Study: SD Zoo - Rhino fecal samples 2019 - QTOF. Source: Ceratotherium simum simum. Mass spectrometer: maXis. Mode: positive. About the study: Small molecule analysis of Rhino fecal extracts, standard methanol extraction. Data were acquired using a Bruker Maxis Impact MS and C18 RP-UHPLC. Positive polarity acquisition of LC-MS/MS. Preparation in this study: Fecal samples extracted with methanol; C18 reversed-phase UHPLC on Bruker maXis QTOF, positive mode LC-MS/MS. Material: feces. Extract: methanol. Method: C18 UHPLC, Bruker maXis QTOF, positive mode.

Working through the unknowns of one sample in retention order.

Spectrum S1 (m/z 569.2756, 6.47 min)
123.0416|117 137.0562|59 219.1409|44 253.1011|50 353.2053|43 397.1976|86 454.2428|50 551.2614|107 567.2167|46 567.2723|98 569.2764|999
[M+H]+ of C33H36N4O5; best candidate, uncertain: C=CC1C2=Cc3[nH]c(c(CCC(=O)O)c3C)C=c3[nH]c(c(C)c3CCC(=O)O)=Cc3[nH]c(c(=CO)c3C)=CC(=C1C)N2. A better scan would help confirm this.
Assigned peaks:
- 123.0416 = C5H5N3O+•
- 253.1011 = C20H13+
- 353.2053 = C18H29N2O5+
- 551.2614 = C33H35N4O4+
Ranked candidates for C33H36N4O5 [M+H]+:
- C=CC1C2=Cc3[nH]c(c(CCC(=O)O)c3C)C=c3[nH]c(c(C)c3CCC(=O)O)=Cc3[nH]c(c(=CO)c3C)=CC(=C1C)N2 (60%)
- other (40%)

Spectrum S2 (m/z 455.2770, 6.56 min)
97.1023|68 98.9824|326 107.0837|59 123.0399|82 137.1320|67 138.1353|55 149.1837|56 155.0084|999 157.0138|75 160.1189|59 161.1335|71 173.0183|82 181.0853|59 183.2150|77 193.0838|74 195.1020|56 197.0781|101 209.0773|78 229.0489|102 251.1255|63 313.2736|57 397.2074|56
Tentative composition C21H44O8P+. Class: Glycerophospholipids. A better scan would help confirm this.
Assigned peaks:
- 98.9824 = H4O4P+
- 107.0837 = C8H11+
- 137.1320 = C10H17+
- 155.0084 = C3H8O5P+
- 181.0853 = C10H13O3+
- 193.0838 = C11H13O3+
- 313.2736 = C19H37O3+

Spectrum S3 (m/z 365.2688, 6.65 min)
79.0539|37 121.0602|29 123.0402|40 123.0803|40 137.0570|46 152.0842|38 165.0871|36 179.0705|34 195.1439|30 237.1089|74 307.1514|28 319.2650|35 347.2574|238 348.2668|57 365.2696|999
Candidate ion formulas, none certain: C22H37O4+ 0.95. The first would be C22H36O4 as [M+H]+. If C22H37O4+: fragment formulas: 347.2574 C22H35O3+, 237.1089 C13H17O4+, 179.0705 C10H11O3+, 123.0803 C8H11O+, 79.0539 C6H7+. Mass differences fit H2O to 347.2574.

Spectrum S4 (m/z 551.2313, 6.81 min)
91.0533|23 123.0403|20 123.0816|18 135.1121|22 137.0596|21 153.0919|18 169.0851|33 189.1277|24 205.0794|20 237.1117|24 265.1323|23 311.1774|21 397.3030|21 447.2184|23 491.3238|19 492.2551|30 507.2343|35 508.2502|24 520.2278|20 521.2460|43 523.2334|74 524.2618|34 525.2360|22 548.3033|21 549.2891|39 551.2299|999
Mass differences fit CO to 523.2334. Fragments with one fitting formula: 91.0533 C7H7+. Commonly read as 91.0533 (benzyl or tropylium), though other structures fit.

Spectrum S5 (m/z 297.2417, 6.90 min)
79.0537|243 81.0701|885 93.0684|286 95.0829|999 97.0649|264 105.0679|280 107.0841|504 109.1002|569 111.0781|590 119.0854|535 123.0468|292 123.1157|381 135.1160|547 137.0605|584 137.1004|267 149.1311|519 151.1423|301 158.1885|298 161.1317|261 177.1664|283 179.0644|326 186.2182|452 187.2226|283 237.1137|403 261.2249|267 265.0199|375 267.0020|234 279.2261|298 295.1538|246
Ion formula C18H33O3+; adduct and structure open.

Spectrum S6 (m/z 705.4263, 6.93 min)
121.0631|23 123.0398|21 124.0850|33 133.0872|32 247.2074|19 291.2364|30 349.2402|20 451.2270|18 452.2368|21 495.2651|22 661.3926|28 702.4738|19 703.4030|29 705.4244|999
Tentative composition C32H65O16+. A better scan would help confirm this.

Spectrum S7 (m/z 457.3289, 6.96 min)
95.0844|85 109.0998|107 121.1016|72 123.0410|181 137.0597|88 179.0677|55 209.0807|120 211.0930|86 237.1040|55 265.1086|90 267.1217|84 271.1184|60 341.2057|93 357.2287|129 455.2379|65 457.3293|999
Tentative composition C29H45O4+. A better scan would help confirm this.

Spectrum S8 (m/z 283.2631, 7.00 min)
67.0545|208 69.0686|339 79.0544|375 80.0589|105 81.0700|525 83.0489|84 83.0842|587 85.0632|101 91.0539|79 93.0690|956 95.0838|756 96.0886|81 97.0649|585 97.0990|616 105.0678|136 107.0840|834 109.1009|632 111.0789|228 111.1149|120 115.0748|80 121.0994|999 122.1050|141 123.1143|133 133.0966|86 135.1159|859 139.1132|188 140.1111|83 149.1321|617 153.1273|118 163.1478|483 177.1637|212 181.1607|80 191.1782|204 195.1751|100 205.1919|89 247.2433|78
C18H35O2+; most likely C18H34O2 as [M+H]+. No structure assigned. Class: Fatty Acyls.
Assigned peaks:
- 67.0545 = C5H7+
- 69.0686 = C5H9+
- 79.0544 = C6H7+
- 81.0700 = C6H9+
- 83.0489 = C5H7O+
- 83.0842 = C6H11+
- 85.0632 = C5H9O+
- 91.0539 = C7H7+
- 93.0690 = C7H9+
- 95.0838 = C7H11+
- 97.0649 = C6H9O+
- 107.0840 = C8H11+
- 109.1009 = C8H13+
- 111.0789 = C7H11O+
- 115.0748 = C6H11O2+
- 121.0994 = C9H13+
- 135.1159 = C10H15+
- 149.1321 = C11H17+
- 153.1273 = C10H17O+

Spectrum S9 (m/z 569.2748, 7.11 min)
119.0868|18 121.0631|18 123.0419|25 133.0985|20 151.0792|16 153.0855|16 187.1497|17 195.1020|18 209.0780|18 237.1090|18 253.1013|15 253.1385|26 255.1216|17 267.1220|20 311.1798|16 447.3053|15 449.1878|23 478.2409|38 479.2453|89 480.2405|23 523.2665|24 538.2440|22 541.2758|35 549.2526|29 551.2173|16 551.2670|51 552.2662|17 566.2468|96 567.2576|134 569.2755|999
Tentative composition C33H37N4O5+. A better scan would help confirm this.

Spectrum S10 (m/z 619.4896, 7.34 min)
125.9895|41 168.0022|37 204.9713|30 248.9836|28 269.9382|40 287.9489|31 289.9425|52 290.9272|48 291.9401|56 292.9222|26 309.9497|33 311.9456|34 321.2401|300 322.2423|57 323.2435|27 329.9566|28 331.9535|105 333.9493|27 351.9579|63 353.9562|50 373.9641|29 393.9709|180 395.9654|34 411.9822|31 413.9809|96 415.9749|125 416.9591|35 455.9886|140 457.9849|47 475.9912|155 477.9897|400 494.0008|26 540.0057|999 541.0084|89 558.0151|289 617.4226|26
Ion formula C36H68NaO6+; adduct and structure open. A better scan would help confirm this. Some main peaks are unassigned, so the spectrum may be mixed.

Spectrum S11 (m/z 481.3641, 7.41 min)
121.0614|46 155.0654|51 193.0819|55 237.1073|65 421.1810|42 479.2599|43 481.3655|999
Tentative composition C30H50NaO3+. Another ion of the same compound would help confirm this.

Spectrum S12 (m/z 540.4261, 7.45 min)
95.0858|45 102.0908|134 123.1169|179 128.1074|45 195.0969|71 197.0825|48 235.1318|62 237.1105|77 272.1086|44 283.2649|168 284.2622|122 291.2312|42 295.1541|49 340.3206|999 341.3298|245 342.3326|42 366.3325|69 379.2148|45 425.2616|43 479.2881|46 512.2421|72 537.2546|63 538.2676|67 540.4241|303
C31H58NO6+; most likely C31H57NO6 as [M+H]+. No structure assigned. Class: Fatty Acyls.
Assigned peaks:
- 95.0858 = C7H11+
- 102.0908 = C5H12NO+
- 123.1169 = C9H15+
- 128.1074 = C7H14NO+
- 235.1318 = C14H19O3+
- 237.1105 = C13H17O4+
- 291.2312 = C19H31O2+
- 340.3206 = C21H42NO2+
- 366.3325 = C23H44NO2+
- 540.4241 = C31H58NO6+ precursor
Ranked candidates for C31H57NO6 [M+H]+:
- CCCCCCCCCCCCCCCC(=O)OCCN1C(C)(C)CC(OC(=O)CCC(=O)O)CC1(C)C (in silico) (23%)
- other (77%)

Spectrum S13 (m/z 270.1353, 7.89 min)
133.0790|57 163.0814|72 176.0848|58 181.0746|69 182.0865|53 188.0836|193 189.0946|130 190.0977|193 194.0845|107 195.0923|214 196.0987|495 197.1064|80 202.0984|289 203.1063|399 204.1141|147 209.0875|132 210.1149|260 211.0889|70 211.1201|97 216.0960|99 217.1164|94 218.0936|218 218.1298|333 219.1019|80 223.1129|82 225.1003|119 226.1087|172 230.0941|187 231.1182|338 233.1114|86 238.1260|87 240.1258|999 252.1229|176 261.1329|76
Candidate ion formulas, none certain: C13H21ClN3O+ 0.20. Mass differences fit H2O to 252.1229.

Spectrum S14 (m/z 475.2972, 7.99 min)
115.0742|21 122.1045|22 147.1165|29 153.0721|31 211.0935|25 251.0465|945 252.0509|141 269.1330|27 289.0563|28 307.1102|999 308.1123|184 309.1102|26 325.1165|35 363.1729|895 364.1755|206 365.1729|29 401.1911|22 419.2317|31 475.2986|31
Tentative composition C28H44O4P+. A better scan would help confirm this.

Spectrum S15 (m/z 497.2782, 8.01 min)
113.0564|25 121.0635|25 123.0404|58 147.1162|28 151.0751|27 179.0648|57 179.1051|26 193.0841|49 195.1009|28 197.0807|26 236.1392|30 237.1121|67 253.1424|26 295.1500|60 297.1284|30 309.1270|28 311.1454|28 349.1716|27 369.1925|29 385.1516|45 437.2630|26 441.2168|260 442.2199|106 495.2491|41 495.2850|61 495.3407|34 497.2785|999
[M+H]+ of C24H40N4O5S; best candidate, uncertain: Cc1c(C)c(S(=O)(=O)NC(N)=NCCCC(N)C(=O)OC(C)(C)C)c(C)c2c1OC(C)(C)CC2. A better scan would help confirm this.
Assigned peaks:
- 121.0635 = C8H9O+
- 123.0404 = C2H7N2O4+
- 147.1162 = C11H15+
- 151.0751 = C9H11O2+
- 179.0648 = C5H11N2O5+
- 179.1051 = C11H15O2+
- 193.0841 = C11H13O3+
- 195.1009 = C11H15O3+
- 297.1284 = C13H19N3O5+•
- 309.1270 = C15H21N2O3S+
- 311.1454 = C14H21N3O5+•
- 369.1925 = C17H29N4O3S+
- 385.1516 = C16H25N4O5S+
- 441.2168 = C20H33N4O5S+
- 497.2785 = C24H41N4O5S+ precursor
Ranked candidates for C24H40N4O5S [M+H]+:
- Cc1c(C)c(S(=O)(=O)NC(N)=NCCCC(N)C(=O)OC(C)(C)C)c(C)c2c1OC(C)(C)CC2 (53%)
- other (47%)
